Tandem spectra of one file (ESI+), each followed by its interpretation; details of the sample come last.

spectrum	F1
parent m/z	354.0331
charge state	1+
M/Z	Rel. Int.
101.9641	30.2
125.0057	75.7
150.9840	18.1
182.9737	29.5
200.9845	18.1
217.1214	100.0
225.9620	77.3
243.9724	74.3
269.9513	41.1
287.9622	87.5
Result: Likely inorganic or metal-containing ion. It comes off at 109 s.

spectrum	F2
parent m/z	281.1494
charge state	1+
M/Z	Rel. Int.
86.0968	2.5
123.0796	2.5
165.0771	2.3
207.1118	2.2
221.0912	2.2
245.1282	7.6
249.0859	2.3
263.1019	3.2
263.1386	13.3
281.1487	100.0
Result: Tentative composition C14H21N2O4+. It comes off at 100 s.
Peak formulas, by exact mass: m/z 86.0968 C5H12N+; m/z 245.1282 C14H17N2O2+; m/z 263.1386 C14H19N2O3+; m/z 281.1487 C14H21N2O4+ precursor

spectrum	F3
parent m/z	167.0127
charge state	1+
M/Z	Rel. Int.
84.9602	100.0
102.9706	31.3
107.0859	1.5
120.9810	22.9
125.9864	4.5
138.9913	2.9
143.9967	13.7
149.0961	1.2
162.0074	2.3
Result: Likely inorganic or metal-containing ion. It comes off at 102 s.

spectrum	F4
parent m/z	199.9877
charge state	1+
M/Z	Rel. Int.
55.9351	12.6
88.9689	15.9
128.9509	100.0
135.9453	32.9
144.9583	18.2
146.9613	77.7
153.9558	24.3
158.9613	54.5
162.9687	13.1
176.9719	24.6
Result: Likely inorganic or metal-containing ion. It comes off at 88 s.

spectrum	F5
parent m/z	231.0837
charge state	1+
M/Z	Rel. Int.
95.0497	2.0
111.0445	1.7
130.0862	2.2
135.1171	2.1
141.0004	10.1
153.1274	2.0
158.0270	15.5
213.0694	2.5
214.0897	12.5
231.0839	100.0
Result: Tentative composition C8H16NaO6+. The call may need more than this one scan. It comes off at 92 s.

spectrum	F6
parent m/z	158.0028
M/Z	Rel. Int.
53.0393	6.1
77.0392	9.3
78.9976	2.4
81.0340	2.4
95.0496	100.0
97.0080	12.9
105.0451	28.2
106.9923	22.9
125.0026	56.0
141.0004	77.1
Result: Fragments with one fitting formula: 77.0392 C6H5+. No formula scored well. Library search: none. It comes off at 91 s.

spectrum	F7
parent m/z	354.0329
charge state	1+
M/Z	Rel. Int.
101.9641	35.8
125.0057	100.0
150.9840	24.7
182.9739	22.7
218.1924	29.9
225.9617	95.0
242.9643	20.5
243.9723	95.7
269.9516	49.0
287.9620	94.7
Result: Likely inorganic or metal-containing ion. It comes off at 94 s.

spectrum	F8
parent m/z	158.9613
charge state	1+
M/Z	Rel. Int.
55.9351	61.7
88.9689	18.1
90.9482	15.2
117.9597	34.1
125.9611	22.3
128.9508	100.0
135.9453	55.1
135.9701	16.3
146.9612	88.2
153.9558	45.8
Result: Likely inorganic or metal-containing ion. It comes off at 102 s.

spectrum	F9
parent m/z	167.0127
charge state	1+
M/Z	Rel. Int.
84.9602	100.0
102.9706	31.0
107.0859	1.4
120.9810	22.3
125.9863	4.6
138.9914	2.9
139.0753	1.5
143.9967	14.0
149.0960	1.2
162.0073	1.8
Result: Likely inorganic or metal-containing ion. It comes off at 95 s.

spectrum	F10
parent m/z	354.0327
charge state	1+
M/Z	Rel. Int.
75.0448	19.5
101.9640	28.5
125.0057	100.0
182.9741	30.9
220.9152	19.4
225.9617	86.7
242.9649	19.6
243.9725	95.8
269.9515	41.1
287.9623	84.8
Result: Likely inorganic or metal-containing ion. It comes off at 103 s.

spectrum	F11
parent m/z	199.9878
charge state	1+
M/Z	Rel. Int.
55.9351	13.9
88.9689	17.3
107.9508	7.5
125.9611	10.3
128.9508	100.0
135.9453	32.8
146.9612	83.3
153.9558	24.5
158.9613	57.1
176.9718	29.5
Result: Likely inorganic or metal-containing ion. It comes off at 93 s.

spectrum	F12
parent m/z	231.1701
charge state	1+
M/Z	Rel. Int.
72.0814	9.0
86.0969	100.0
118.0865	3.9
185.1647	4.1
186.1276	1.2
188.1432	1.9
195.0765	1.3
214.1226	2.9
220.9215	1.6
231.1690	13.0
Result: [M+H]+ of C11H22N2O3; a weak lead is H-Ile-Val-OH, CCC(C)C(N)C(=O)NC(C(=O)O)C(C)C or something close to it. Class: Carboxylic acids and derivatives. It comes off at 107 s.
Structure candidates for C11H22N2O3 [M+H]+, most likely first: 52% H-Ile-Val-OH, CCC(C)C(N)C(=O)NC(C(=O)O)C(C)C; 6% Leucylvaline, CC(C)CC(N)C(=O)NC(C(=O)O)C(C)C; 42% not listed
Peak formulas, by exact mass: m/z 72.0814 C4H10N+; m/z 86.0969 C5H12N+; m/z 185.1647 C10H21N2O+; m/z 231.1690 C11H23N2O3+ precursor

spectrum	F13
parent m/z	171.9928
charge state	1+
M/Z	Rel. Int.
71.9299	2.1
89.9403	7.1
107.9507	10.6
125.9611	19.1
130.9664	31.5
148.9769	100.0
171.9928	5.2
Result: Likely inorganic or metal-containing ion. It comes off at 100 s.

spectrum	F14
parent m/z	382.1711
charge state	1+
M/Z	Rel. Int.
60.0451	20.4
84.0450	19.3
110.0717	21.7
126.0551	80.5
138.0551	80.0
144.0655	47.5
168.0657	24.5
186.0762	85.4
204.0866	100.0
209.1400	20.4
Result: Fragments with one fitting formula: 168.0657 C8H10NO3+, 144.0655 C6H10NO3+, 138.0551 C7H8NO2+, 126.0551 C6H8NO2+, 110.0717 C5H8N3+, 84.0450 C4H6NO+. Often a marker: 110.0717 (histidine immonium), 84.0450 (glutamate or glutamine fragment); isomers are possible. Candidate ion formulas, none certain: C15H28NO10+, score 0.31. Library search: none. It comes off at 108 s.

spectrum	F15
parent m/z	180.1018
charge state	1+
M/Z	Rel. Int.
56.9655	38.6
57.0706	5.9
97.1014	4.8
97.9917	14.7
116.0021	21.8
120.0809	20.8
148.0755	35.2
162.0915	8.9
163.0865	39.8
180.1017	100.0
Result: Likely formula C10H13NO2 ([M+H]+, ion C10H14NO2+). It comes off at 97 s.

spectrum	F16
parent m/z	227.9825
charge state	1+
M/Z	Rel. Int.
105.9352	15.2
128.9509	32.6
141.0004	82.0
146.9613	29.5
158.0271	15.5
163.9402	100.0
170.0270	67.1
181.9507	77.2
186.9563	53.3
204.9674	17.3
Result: Likely inorganic or metal-containing ion. It comes off at 90 s.

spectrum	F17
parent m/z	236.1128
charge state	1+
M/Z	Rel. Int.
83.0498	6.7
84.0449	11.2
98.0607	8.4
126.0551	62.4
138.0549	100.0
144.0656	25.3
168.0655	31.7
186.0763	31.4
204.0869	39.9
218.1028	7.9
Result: Likely Methyl 2-acetamido-2-deoxy-glucopyranoside, COC1OC(CO)C(O)C(O)C1NC(C)=O or a close isomer (C9H17NO6, [M+H]+). Class: Organooxygen compounds. It comes off at 87 s.
Peak formulas, by exact mass: m/z 83.0498 C5H7O+; m/z 84.0449 C4H6NO+; m/z 98.0607 C5H8NO+; m/z 126.0551 C6H8NO2+; m/z 138.0549 C7H8NO2+; m/z 144.0656 C6H10NO3+; m/z 168.0655 C8H10NO3+; m/z 186.0763 C8H12NO4+; m/z 204.0869 C8H14NO5+; m/z 218.1028 C9H16NO5+

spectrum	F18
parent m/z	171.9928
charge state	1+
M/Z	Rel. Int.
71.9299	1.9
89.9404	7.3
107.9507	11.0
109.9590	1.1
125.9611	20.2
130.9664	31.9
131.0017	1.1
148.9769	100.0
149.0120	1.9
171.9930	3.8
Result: Likely inorganic or metal-containing ion. It comes off at 88 s.

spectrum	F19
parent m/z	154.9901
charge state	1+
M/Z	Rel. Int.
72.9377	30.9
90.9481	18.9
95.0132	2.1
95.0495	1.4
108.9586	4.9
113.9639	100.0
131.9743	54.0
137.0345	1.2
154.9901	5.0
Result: Likely inorganic or metal-containing ion. It comes off at 100 s.

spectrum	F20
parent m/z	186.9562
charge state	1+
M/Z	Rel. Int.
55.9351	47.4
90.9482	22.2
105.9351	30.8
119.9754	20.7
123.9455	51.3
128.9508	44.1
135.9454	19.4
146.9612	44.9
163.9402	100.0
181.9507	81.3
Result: Likely inorganic or metal-containing ion. It comes off at 96 s.

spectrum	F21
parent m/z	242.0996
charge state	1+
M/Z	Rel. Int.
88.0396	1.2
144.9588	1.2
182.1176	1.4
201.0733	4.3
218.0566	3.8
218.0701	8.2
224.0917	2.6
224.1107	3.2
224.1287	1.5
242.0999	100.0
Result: Tentative composition C9H17NNaO5+. This scan alone may not settle the call. It comes off at 93 s.

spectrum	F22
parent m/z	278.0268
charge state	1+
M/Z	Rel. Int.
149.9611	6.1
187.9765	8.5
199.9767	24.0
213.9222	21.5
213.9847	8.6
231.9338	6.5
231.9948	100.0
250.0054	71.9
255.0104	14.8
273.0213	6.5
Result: Likely inorganic or metal-containing ion. It comes off at 89 s.

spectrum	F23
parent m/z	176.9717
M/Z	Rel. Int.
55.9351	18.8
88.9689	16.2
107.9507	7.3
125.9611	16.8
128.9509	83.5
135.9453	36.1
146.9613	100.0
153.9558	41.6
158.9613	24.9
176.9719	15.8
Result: Likely inorganic or metal-containing ion. It comes off at 84 s.

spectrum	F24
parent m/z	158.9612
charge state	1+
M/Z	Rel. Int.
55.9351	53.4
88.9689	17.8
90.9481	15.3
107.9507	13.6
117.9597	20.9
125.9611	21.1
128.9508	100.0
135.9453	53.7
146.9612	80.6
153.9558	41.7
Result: Likely inorganic or metal-containing ion. It comes off at 89 s.

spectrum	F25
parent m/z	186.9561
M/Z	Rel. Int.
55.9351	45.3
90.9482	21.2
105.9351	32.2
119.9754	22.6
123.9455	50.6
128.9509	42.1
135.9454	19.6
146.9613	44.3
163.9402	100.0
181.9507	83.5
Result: Likely inorganic or metal-containing ion. It comes off at 90 s.

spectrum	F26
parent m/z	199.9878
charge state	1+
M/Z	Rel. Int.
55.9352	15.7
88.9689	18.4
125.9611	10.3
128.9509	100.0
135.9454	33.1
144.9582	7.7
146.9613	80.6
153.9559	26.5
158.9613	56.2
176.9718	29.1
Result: Likely inorganic or metal-containing ion. It comes off at 99 s.

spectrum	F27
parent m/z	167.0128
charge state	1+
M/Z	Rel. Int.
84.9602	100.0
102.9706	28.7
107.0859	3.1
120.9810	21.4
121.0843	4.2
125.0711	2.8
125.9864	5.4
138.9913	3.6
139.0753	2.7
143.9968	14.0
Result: Likely inorganic or metal-containing ion. It comes off at 110 s.

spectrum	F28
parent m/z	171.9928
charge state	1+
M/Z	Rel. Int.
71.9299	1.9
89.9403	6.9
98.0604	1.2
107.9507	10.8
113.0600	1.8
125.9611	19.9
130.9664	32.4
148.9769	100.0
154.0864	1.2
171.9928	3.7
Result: Likely inorganic or metal-containing ion. It comes off at 94 s.

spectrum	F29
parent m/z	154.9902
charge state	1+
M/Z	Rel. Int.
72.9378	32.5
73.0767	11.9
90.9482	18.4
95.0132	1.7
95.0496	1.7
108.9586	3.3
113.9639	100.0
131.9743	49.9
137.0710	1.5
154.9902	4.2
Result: Likely inorganic or metal-containing ion. It comes off at 106 s.

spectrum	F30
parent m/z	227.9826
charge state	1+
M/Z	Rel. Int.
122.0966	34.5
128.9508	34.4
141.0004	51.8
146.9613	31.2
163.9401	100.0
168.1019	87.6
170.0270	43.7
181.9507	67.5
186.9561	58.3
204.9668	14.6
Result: Likely inorganic or metal-containing ion. It comes off at 97 s.

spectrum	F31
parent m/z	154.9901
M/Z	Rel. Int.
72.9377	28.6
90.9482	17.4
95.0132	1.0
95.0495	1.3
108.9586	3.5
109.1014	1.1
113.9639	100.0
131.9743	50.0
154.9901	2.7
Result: Likely inorganic or metal-containing ion. It comes off at 87 s.

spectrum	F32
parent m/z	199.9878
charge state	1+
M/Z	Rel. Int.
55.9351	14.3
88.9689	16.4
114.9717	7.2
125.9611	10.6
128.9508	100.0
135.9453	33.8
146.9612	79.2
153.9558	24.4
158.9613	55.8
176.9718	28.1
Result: Likely inorganic or metal-containing ion. It comes off at 104 s.

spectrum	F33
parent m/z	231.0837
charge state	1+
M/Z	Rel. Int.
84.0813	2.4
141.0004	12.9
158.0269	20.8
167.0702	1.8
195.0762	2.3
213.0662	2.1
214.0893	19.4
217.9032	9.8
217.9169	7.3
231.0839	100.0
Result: No formula scored well. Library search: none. It comes off at 87 s.

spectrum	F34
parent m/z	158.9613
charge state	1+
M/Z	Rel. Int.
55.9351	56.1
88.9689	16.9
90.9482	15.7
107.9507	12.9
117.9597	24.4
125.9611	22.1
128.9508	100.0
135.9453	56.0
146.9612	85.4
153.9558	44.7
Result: Likely inorganic or metal-containing ion. It comes off at 95 s.

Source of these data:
Source given for the study: Synechococcus and Environmental
Instrument: Q-Exactive HF
Preparation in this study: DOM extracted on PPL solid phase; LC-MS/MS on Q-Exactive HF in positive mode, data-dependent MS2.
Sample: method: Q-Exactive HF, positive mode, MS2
Data set: InterLab DOM Comparison Lab 8 - Raw and mzML files
